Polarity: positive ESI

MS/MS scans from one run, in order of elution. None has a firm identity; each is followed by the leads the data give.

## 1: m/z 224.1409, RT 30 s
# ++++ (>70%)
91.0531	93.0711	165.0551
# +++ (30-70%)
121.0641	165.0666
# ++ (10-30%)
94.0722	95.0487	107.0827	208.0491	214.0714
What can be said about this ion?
Precursor loses C3H9N to 165.0666. Small ions: 93.0711 C7H9+. Ranked ion formulas (unconfirmed): C11H18N3O2+ 0.35. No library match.

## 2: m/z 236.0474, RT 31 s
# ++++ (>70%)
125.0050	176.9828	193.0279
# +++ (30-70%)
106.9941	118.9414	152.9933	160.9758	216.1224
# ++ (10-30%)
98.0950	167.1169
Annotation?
Formula: undetermined. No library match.

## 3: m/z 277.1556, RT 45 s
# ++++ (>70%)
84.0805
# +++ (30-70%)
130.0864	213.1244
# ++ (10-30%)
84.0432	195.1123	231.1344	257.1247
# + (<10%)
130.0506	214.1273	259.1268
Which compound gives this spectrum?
Ranked ion formulas (unconfirmed): C15H21N2O3+ 0.77. If right, neutral C15H20N2O3, [M+H]+. Assuming C15H21N2O3+: assigned ions: 213.1244 C10H17N2O3+, 195.1123 C10H15N2O2+, 130.0864 C6H12NO2+, 130.0506 C5H8NO3+, 84.0805 C5H10N+, 84.0432 C4H6NO+. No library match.

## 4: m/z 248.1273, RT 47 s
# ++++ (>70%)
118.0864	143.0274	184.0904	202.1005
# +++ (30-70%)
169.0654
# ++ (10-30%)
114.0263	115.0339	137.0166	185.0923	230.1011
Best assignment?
Small ions: 118.0864 C5H12NO2+. Ranked ion formulas (unconfirmed): C14H18NO3+ 0.35. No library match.

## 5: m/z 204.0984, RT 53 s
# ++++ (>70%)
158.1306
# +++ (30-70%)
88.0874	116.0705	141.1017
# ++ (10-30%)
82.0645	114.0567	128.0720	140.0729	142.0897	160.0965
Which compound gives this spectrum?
Small ions: 116.0705 C5H10NO2+, 114.0567 C5H8NO2+, 88.0874 C3H10N3+. Formula: undetermined. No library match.

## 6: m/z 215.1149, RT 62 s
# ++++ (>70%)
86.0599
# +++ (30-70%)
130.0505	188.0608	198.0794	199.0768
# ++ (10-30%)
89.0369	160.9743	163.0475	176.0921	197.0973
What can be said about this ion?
Small ions: 86.0599 C4H8NO+. Formula: undetermined. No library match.

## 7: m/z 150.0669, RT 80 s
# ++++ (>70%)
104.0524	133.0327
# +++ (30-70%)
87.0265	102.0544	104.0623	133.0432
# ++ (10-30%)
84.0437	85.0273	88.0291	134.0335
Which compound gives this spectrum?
Formula: undetermined. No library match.

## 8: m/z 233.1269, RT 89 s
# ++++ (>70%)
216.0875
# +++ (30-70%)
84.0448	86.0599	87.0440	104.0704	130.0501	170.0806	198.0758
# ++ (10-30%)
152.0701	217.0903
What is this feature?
Small ions: 104.0704 C4H10NO2+, 87.0440 C4H7O2+, 86.0599 C4H8NO+. Ranked ion formulas (unconfirmed): C8H17N4O4+ 0.18. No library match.

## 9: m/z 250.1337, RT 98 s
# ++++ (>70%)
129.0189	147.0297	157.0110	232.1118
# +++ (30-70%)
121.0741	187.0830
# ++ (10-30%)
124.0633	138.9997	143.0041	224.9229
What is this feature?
Formula: undetermined. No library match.

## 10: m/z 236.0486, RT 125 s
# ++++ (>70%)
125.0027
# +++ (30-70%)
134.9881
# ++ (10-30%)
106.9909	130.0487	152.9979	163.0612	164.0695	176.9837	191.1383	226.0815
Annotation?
Ranked ion formulas (unconfirmed): C12H11ClNO2+ 0.10. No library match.

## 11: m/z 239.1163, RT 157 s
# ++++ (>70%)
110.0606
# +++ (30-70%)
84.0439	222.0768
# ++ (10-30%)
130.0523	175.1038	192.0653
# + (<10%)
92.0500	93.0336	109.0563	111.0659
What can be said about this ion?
Ranked ion formulas (unconfirmed): C10H15N4O3+ 0.37. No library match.

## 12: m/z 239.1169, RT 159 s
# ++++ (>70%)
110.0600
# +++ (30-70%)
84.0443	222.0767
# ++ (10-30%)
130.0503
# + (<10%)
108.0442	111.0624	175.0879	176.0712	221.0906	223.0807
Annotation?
Ranked ion formulas (unconfirmed): C10H15N4O3+ 0.20. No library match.

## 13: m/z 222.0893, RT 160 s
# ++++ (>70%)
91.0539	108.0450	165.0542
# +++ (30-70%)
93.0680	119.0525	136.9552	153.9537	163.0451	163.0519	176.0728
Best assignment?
Ranked ion formulas (unconfirmed): C10H12N3O3+ 0.16. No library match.

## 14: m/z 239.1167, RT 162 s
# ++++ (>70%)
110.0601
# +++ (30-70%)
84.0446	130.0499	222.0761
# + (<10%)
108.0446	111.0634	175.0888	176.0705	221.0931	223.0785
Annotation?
Ranked ion formulas (unconfirmed): C10H15N4O3+ 0.16. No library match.

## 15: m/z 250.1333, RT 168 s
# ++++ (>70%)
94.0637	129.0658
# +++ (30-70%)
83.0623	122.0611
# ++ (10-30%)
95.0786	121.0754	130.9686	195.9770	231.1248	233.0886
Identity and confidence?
Small ions: 83.0623 C4H7N2+. Ranked ion formulas (unconfirmed): C11H16N5O2+ 0.11. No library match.
